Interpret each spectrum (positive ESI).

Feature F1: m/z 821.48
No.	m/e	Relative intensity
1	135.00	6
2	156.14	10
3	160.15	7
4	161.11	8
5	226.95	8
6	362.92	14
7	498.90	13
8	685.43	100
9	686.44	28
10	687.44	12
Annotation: Tentative composition C46H70NaO11+. Another ion of the same compound would help confirm this. RT = 722 s

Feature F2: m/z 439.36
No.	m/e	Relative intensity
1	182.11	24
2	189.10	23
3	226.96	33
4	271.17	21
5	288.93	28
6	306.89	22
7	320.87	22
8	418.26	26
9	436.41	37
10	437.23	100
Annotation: Tentative composition C30H47O2+. A better scan would help confirm this. RT = 567 s

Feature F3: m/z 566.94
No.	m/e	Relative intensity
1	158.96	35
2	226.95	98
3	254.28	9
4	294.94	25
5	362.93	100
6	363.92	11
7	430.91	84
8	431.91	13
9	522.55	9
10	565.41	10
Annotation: Reads as inorganic or metal-containing ion. RT = 729 s

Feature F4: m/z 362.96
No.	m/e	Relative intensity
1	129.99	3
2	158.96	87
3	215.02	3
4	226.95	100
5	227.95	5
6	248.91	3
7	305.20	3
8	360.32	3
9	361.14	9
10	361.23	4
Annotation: Reads as inorganic or metal-containing ion. RT = 725 s

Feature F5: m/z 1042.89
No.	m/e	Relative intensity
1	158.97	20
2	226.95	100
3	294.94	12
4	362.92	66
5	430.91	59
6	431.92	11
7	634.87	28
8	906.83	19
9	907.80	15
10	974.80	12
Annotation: Tentative composition C63H121NNaO8+. Another ion of the same compound would help confirm this. RT = 733 s

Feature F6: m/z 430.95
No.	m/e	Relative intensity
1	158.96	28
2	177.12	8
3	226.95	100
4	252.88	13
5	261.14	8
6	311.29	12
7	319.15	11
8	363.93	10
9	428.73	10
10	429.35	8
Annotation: Reads as inorganic or metal-containing ion. A better scan would help confirm this. RT = 645 s

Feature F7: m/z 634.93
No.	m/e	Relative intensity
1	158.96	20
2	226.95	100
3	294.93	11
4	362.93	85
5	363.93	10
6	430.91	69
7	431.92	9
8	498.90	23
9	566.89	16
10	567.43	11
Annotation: Reads as inorganic or metal-containing ion. RT = 635 s

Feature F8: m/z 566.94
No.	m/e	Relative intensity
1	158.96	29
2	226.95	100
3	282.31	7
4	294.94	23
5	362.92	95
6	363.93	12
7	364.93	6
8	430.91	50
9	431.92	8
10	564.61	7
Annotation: Reads as inorganic or metal-containing ion. RT = 728 s

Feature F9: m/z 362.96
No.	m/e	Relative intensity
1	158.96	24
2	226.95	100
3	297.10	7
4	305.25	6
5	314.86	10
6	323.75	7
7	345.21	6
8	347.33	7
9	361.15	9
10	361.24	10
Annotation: Reads as inorganic or metal-containing ion. RT = 600 s

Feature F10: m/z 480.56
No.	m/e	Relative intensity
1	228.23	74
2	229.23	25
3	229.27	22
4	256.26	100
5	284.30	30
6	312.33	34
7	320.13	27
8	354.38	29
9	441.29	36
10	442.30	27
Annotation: Tentative composition C33H70N+. A better scan would help confirm this. RT = 711 s

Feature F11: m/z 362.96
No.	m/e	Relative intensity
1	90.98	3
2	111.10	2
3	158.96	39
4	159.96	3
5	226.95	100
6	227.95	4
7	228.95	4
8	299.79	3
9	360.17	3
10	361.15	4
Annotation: Reads as inorganic or metal-containing ion. RT = 695 s

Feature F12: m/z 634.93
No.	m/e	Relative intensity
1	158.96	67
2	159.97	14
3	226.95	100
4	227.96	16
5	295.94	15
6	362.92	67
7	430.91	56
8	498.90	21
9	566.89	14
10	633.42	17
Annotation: Reads as inorganic or metal-containing ion. A better scan would help confirm this. RT = 731 s

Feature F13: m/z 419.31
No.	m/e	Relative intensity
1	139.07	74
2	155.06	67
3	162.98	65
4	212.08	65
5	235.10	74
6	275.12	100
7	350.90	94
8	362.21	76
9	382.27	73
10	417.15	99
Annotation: Tentative composition C24H44NaO4+. Another ion of the same compound would help confirm this. RT = 389 s

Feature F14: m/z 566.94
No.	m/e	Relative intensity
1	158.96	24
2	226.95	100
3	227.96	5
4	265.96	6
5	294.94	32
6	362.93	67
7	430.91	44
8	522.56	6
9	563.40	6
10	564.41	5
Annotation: Reads as inorganic or metal-containing ion. RT = 698 s

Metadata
Sample origin: Cyanobacteria
Acquired on: maXis
Study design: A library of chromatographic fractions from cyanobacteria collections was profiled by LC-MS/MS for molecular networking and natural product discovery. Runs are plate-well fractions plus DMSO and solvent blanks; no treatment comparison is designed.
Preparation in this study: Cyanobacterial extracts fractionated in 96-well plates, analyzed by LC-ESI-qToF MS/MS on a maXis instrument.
Sample metadata: method: LC-ESI-qToF MS/MS, maXis
Data set: Cyanobacteria
